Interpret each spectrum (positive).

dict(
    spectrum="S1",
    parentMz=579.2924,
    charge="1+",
    peakList=[(60.9240,45),(67.0545,193,"C5H7+"),(81.0699,302,"C6H9+"),(95.0855,268,"C7H11+"),(98.9843,284,"H4O4P+"),(107.0857,68,"C8H11+"),(109.1012,89,"C8H13+"),(119.0854,63,"C9H11+"),(121.1014,67,"C9H13+"),(133.1011,62,"C10H13+"),(155.0103,1000,"C3H8O5P+"),(175.1486,50,"C13H19+"),(245.2266,71,"C18H29+"),(263.2368,261,"C18H31O+"),(317.0621,70,"C9H18O10P+"),(337.2729,312,"C21H37O3+")]
)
Best ion formula, uncertain: C27H48O11P+. Class: Glycerophospholipids. Retention 351 s.

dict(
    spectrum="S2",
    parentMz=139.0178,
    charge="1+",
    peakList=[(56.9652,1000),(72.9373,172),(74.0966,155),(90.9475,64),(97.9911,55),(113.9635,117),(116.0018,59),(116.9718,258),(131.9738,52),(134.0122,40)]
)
Reads as inorganic or metal-containing ion. Retention 348 s.

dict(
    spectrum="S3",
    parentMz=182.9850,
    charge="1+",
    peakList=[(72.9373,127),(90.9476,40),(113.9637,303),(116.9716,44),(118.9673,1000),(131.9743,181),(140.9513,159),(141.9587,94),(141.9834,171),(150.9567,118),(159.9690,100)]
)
Reads as inorganic or metal-containing ion. Retention 336 s.

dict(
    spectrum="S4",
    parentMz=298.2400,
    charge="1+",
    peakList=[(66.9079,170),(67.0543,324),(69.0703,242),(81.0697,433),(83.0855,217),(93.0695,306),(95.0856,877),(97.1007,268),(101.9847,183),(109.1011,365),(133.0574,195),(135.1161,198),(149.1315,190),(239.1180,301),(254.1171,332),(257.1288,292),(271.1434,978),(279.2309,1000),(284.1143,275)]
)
Fragments with one fitting formula: 97.1007 C7H13+, 95.0856 C7H11+, 93.0695 C7H9+, 83.0855 C6H11+, 81.0697 C6H9+, 69.0703 C5H9+, 67.0543 C5H7+. Retention 335 s.

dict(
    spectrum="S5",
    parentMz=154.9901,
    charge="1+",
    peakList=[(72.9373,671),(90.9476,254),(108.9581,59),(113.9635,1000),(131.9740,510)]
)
Reads as inorganic or metal-containing ion. Retention 354 s.

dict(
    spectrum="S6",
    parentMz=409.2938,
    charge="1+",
    peakList=[(61.0288,52,"C2H5O2+"),(69.0337,1000,"C4H5O+"),(69.0700,54,"C5H9+"),(74.9505,52),(81.0699,80,"C6H9+"),(83.0492,117,"C5H7O+"),(85.0284,104,"C4H5O2+"),(89.0596,69),(95.0853,61,"C7H11+"),(107.8520,60),(129.0546,245,"C6H9O3+"),(293.2491,64)]
)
Ion formula C24H41O5+; adduct and structure open. This scan alone may not settle the call. Retention 356 s.
Possible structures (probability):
0.34 CCCCCC=CCC=CCCCCCCCC(=O)OC1COC2C(O)COC12 as [M+H]+
0.03 CCCCCCC(O)CC=CCCCCCCCC(=O)OC1COC2C(O)COC12 as [M+H-H2O]+
0.03 CCCCCC=CCC=CCCCCCCCC(=O)OCC(O)C1OCC(O)C1O as [M+H-H2O]+
0.60 not listed

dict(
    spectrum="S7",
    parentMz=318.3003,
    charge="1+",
    peakList=[(88.0759,77,"C4H10NO+"),(95.0856,80,"C7H11+"),(118.0861,78,"C5H12NO2+"),(191.7795,83),(270.2792,376,"C17H36NO+ (CH4O2 lost)"),(272.8529,88),(318.3003,1000,"C18H40NO3+ precursor")]
)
Best ion formula, uncertain: C18H40NO3+. Retention 343 s.
Possible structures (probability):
0.09 N,N-bis(2-hydroxyethyl)tetradecan-1-amine oxide, CCCCCCCCCCCCCC[N+]([O-])(CCO)CCO as [M+H]+
0.04 2-Hydroxyethyl palmitate, CCCCCCCCCCCCCCCC(=O)OCCO as [M+NH4]+
0.87 not listed

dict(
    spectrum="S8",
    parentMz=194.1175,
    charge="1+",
    peakList=[(58.0656,183,"C3H8N+"),(70.9420,33),(71.9521,297),(107.0490,33,"C7H7O+ (C4H9NO lost)"),(111.9682,179),(112.9668,46),(112.9782,81),(129.9790,102),(130.9889,136),(135.0439,638,"C8H7O2+ (C3H9N lost)"),(136.0473,31),(148.9770,42),(194.1174,1000,"C11H16NO2+ precursor")]
)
Ion C11H16NO2+, likely [M]+ of C11H16NO2; structure open. Retention 342 s.
Possible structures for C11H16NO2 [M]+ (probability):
0.48 (4-carboxyphenyl)methyl-trimethylazanium, C[N+](C)(C)Cc1ccc(C(=O)O)cc1
0.03 (3-carboxyphenyl)methyl-trimethylazanium, C[N+](C)(C)Cc1cccc(C(=O)O)c1
0.49 not listed

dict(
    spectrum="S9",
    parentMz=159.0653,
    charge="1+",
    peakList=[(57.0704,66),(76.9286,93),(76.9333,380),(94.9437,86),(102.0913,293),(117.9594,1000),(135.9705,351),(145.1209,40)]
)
Reads as inorganic or metal-containing ion. Retention 342 s.

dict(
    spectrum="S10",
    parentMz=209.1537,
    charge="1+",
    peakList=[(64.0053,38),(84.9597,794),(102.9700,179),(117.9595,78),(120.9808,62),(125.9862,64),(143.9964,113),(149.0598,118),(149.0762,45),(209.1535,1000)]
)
Best ion formula, uncertain: C13H21O2+. This scan alone may not settle the call. Some main peaks are unassigned, so the spectrum may be mixed. Retention 341 s.

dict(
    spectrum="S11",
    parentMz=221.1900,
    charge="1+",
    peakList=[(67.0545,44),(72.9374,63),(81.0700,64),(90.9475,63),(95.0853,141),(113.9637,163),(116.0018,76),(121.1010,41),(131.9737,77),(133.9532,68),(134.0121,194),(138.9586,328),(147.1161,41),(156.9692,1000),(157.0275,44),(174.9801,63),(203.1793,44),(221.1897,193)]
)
Best ion formula, uncertain: C15H25O+. Some main peaks are unassigned, so the spectrum may be mixed. Retention 352 s.

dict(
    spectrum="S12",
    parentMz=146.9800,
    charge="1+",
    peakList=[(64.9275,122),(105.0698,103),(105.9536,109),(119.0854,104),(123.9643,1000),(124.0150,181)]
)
Reads as inorganic or metal-containing ion. This scan alone may not settle the call. Retention 337 s.

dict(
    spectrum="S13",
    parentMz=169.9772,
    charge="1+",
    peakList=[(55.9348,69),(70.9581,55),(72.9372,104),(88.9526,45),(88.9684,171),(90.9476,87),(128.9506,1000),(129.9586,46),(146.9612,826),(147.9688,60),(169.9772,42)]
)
Reads as inorganic or metal-containing ion. Retention 354 s.

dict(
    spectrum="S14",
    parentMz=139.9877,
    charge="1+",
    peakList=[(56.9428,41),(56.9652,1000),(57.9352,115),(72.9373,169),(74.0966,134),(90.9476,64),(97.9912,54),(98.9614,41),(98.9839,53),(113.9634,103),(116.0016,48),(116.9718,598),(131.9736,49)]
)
Reads as inorganic or metal-containing ion. Retention 333 s.

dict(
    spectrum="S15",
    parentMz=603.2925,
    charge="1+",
    peakList=[(81.0697,70,"C6H9+"),(91.0542,65,"C7H7+"),(98.9842,402,"H4O4P+"),(105.0697,79,"C8H9+"),(119.0851,93,"C9H11+"),(121.1010,66,"C9H13+"),(131.0849,67,"C10H11+"),(133.1010,196,"C10H13+"),(142.0894,66),(147.1165,79,"C11H15+"),(155.0101,1000,"C3H8O5P+"),(157.1008,65,"C12H13+"),(171.1166,84,"C13H15+"),(175.1486,76,"C13H19+"),(189.1631,83,"C14H21+"),(199.1471,96,"C15H19+"),(203.1800,161,"C15H23+"),(243.2082,68),(259.2407,86),(269.2255,546,"C20H29+"),(287.2361,528,"C20H31O+"),(361.2733,223,"C23H37O3+")]
)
Best ion formula, uncertain: C29H48O11P+. Retention 352 s.

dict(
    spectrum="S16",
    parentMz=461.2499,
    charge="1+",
    peakList=[(107.0855,70,"C8H11+"),(119.0855,1000,"C9H11+"),(120.0887,142),(135.0802,229,"C9H11O+"),(461.2510,109,"C24H38NaO7+ precursor")]
)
Best ion formula, uncertain: C24H38NaO7+. This scan alone may not settle the call. Retention 331 s.

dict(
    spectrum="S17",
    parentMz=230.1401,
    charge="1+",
    peakList=[(58.0024,34),(58.0654,51,"C3H8N+"),(82.0651,37,"C5H8N+"),(84.9595,35),(113.9709,38),(124.0866,57,"C6H10N3+"),(148.0867,154,"C8H10N3+ (C4H6N2 lost)"),(156.9084,37),(186.0402,36),(230.1400,1000,"C12H16N5+ precursor")]
)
Ion C12H16N5+, likely [M+H]+ of C12H15N5; structure open. This scan alone may not settle the call. Retention 339 s.
Possible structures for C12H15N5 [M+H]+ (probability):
0.05 Cc1cc(Nc2nc(C)cc(C)n2)nc(C)n1 (in silico)
0.05 Cc1cc(C)nc(Nc2nc(C)cc(C)n2)n1
0.04 Cc1cc(Nc2cc(C)nc(C)n2)nc(C)n1
0.86 not listed

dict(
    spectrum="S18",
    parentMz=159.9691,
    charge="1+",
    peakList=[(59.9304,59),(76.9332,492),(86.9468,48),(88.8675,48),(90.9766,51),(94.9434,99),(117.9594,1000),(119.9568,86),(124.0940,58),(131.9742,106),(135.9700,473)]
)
Reads as inorganic or metal-containing ion. Retention 353 s.

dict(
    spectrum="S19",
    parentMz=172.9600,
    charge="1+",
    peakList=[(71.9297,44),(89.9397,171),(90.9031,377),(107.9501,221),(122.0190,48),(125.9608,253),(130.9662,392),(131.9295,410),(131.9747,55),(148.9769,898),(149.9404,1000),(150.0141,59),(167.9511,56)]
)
Reads as inorganic or metal-containing ion. Retention 350 s.

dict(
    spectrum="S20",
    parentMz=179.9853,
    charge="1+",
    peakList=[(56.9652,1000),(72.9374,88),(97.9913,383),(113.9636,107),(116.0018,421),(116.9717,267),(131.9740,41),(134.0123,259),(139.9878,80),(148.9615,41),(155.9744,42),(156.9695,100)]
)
Reads as inorganic or metal-containing ion. Retention 335 s.

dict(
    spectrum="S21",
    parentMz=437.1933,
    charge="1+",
    peakList=[(78.0199,9),(103.0975,9),(264.0851,9),(303.1189,104,"C15H20NaO5+"),(310.8358,9),(437.1930,1000,"C24H30NaO6+ precursor")]
)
Best ion formula, uncertain: C24H30NaO6+. Retention 349 s.

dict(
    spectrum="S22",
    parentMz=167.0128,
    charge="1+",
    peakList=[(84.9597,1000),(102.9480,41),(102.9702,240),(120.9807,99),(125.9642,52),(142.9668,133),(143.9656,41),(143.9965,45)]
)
Reads as inorganic or metal-containing ion. Retention 346 s.

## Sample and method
Organism: Homo sapiens
Instrument: Q Exactive
Sample: time: Visit1; method: C18 positive mode Q Exactive; material: blood plasma; extract: methanol-water (4:1); clinical group: sleep deprivation; sampling clock time: 11:15
Study: ONR Primary - Human-Plasma
Tags: GNPS, metabolomics, sleep, humans
